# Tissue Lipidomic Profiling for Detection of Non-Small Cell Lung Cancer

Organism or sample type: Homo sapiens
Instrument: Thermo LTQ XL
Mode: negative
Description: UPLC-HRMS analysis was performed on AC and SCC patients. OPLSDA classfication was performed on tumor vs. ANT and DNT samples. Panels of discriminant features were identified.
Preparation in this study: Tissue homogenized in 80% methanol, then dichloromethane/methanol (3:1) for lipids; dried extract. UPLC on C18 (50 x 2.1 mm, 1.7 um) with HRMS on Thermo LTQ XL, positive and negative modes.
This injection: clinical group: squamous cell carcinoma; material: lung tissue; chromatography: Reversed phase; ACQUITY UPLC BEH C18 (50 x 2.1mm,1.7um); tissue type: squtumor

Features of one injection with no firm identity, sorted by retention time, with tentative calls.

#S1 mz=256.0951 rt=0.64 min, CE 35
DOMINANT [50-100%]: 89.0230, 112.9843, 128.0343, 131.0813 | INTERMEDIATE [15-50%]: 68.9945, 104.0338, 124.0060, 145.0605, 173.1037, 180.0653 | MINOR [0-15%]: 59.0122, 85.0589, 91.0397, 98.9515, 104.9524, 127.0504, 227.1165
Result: Low-mass fragments fit 91.0397 C3H7O3-.

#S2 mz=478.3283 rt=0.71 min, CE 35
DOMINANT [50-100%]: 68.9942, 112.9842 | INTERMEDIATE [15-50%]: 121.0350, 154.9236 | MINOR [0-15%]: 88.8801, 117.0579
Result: Tentative composition C26H44N3O5-. A better scan would help confirm this. Some main peaks are unassigned, so the spectrum may be mixed.

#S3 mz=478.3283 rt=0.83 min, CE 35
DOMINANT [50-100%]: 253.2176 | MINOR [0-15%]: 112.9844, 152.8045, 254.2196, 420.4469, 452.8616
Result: Tentative composition C26H44N3O5-.
Peak formulas, by exact mass: m/z 253.2176 C16H29O2-

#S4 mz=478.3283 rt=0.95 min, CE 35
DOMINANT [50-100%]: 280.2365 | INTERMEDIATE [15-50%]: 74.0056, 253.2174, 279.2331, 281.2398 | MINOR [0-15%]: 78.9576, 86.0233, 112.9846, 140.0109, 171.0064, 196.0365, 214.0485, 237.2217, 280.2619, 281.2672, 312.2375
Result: Tentative composition C24H49NO6P-. A better scan would help confirm this.

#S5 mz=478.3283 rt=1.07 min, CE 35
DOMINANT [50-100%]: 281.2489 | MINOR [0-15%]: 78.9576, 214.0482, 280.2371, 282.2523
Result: Probably LPE O-19:1, C24H50NO6P, as [M-H]-.
Peak formulas, by exact mass: m/z 281.2489 C18H33O2- (loss of C6H16NO4P)

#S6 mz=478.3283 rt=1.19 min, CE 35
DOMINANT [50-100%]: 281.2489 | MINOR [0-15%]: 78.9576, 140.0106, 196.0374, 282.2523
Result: Probably LPE O-19:1, C24H50NO6P, as [M-H]-. The spectrum may be mixed.
Peak formulas, by exact mass: m/z 196.0374 C5H11NO5P-; m/z 281.2489 C18H33O2- (loss of C6H16NO4P)

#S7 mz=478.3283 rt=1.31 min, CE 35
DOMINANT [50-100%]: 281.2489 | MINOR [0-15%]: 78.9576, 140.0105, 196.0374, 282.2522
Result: Probably LPE O-19:1, C24H50NO6P, as [M-H]-.
Peak formulas, by exact mass: m/z 196.0374 C5H11NO5P-; m/z 281.2489 C18H33O2- (loss of C6H16NO4P)

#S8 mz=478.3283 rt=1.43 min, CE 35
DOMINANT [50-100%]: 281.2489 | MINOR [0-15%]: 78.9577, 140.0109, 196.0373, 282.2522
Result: Probably LPE O-19:1, C24H50NO6P, as [M-H]-.
Peak formulas, by exact mass: m/z 196.0373 C5H11NO5P-; m/z 281.2489 C18H33O2- (loss of C6H16NO4P)
